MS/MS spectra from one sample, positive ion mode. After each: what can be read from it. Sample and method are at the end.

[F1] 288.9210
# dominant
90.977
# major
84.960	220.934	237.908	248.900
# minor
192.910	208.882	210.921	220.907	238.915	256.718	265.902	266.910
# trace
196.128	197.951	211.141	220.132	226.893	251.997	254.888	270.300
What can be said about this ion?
Likely inorganic or metal-containing ion. Elutes at 0.8 min.

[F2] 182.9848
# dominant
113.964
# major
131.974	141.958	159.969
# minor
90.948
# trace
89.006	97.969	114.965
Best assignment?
Likely inorganic or metal-containing ion. Elutes at 0.8 min.

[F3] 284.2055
# dominant
89.060 [C4H9O2+ loss of C8H21NO4]	133.086 [C6H13O3+ loss of C6H17NO3]	239.149 [C10H23O6+ loss of C2H7N]
# minor
103.039 [C4H7O3+ loss of C8H23NO3]	110.115	140.068
Identity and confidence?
Tentatively 3,6,9,12,15-Pentaoxaheptadecan-1-ol, CCOCCOCCOCCOCCOCCO (C12H26O6, [M+NH4]+). Likely class: Organooxygen compounds. Elutes at 0.9 min.
Chance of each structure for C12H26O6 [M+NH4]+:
  3,6,9,12,15-Pentaoxaheptadecan-1-ol, CCOCCOCCOCCOCCOCCO (53%)
  other (47%)

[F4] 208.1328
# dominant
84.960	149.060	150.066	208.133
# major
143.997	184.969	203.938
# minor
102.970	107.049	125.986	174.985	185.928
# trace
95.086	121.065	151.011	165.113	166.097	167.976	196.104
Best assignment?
Ion formula probably C12H18NO2+. A better scan would help confirm this. Much of the strong signal is not assigned to this ion. Elutes at 0.9 min.

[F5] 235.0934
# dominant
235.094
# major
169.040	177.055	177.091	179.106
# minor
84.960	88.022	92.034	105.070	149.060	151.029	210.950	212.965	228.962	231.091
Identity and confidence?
Ion formula probably C11H16NaO4+. Elutes at 1.0 min.

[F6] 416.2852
# dominant
89.060 [C4H9O2+]	133.086 [C6H13O3+]	371.227 [C16H35O9+ loss of C2H7N]
# major
103.039 [C4H7O3+]	177.111 [C8H17O4+]
# minor
87.044 [C4H7O2+]	248.899	372.229	416.287 [C18H42NO9+ (precursor)]
# trace
122.064	156.983
Identity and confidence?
C18H42NO9+; most likely C18H38O9 as [M+NH4]+. No structure assigned. Likely class: Organooxygen compounds. Elutes at 1.1 min.
Chance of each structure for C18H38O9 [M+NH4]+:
  3,6,9,12,15,18,21,24-octaoxahexacosan-1-ol, CCOCCOCCOCCOCCOCCOCCOCCOCCO (41%)
  other (59%)

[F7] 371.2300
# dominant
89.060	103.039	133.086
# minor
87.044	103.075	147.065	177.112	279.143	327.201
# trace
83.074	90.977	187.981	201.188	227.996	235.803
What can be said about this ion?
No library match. No confident formula. Elutes at 1.1 min.

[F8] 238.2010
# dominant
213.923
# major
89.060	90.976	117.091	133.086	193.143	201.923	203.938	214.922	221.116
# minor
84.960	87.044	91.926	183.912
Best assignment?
Ion formula probably C11H28NO4+. This spectrum alone may not be enough to confirm it. Much of the strong signal is not assigned to this ion. Elutes at 1.1 min.

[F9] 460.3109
# dominant
89.060 [C4H9O2+]	103.039 [C4H7O3+]	133.086 [C6H13O3+]
# major
177.112 [C8H17O4+]	415.253 [C18H39O10+ loss of C2H7N]
# minor
87.044 [C4H7O2+]	90.063	103.075 [C5H11O2+]	131.070 [C6H11O3+]	147.065 [C6H11O4+]	235.117 [C10H19O6+]
# trace
84.010	107.071	191.093	256.905
Identity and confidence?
Tentatively PEG-10EO, CCOCCOCCOCCOCCOCCOCCOCCOCCOCCO (C20H42O10, [M+NH4]+). Likely class: Organooxygen compounds. Elutes at 1.1 min.
Chance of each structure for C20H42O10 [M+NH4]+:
  PEG-10EO, CCOCCOCCOCCOCCOCCOCCOCCOCCOCCO (52%)
  other (48%)

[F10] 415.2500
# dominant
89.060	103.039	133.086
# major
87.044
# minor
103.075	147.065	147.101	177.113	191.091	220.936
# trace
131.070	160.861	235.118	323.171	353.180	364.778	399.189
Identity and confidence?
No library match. Formula candidates: C22H39O5S+ (score 0.15, explains 73%). Elutes at 1.1 min.

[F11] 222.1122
# dominant
90.977	222.112 [C12H16NO3+ (precursor)]
# major
119.049 [C8H7O+ loss of C4H9NO2]	119.086 [C9H11+ loss of C3H5NO3]	163.039 [C9H7O3+ loss of C3H9N]	178.123 [C11H16NO+ loss of CO2]
# minor
91.054 [C7H7+ loss of C5H9NO3]	103.075 [C5H11O2+ loss of C7H5NO]	135.044 [C8H7O2+ loss of C4H9NO]	163.075 [C10H11O2+ loss of C2H5NO]	176.981	179.126
# trace
81.069	91.927	107.049	107.085	118.041	120.052	133.065	135.126	164.042	174.985	199.996
Annotation?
Ion formula probably C12H16NO3+. Elutes at 1.1 min.

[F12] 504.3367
# dominant
89.060 [C4H9O2+]	103.039 [C4H7O3+]
# major
87.044 [C4H7O2+]	133.086 [C6H13O3+]
# minor
103.075 [C5H11O2+]	147.065 [C6H11O4+]	177.112 [C8H17O4+]	191.091 [C8H15O5+]	235.117 [C10H19O6+]
# trace
90.976	104.042	119.070	131.070	134.090	158.800	163.097	207.122
Annotation?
C22H50NO11+; most likely C22H46O11 as [M+NH4]+. No structure assigned. Likely class: Organooxygen compounds. Elutes at 1.2 min.
Chance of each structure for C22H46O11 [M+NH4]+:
  CCOCCOCCOCCOCCOCCOCCOCCOCCOCCOCCO (30%)
  other (70%)

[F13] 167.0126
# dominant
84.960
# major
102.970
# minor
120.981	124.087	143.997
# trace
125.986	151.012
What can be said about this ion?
Likely calcium adduct ion: CaC5H7N2O2+. Elutes at 1.2 min.

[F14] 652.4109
# dominant
89.060 [C4H9O2+ (piece *CCOCCO)]	133.086 [C6H13O3+ (piece *CCOCCOCCO)]
# major
87.044 [C4H7O2+]
# minor
90.976	163.045	169.797	177.113 [C8H17O4+ (piece *CCOCCOCCOCCO)]	261.856	272.898	509.758
Identity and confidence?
Likely HO-PEG14-OH, OCCOCCOCCOCCOCCOCCOCCOCCOCCOCCOCCOCCOCCOCCO (C28H58O15, [M+NH4]+). Likely class: Organooxygen compounds. Elutes at 1.2 min.
Chance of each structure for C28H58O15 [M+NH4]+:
  HO-PEG14-OH, OCCOCCOCCOCCOCCOCCOCCOCCOCCOCCOCCOCCOCCOCCO (85%)
  other (15%)

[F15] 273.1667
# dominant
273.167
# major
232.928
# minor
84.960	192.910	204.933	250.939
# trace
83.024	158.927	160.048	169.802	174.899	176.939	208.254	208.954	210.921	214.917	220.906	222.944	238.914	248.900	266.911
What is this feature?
Likely inorganic or metal-containing ion. Elutes at 1.2 min.

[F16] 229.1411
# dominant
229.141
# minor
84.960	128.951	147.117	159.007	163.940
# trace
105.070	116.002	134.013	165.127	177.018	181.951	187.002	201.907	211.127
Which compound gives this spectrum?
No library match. No confident formula. Elutes at 1.3 min.

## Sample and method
Acquired on: Q Exactive
Run type: blank
Data set: ONR MouseStudy
Tags: Sleep Disruption
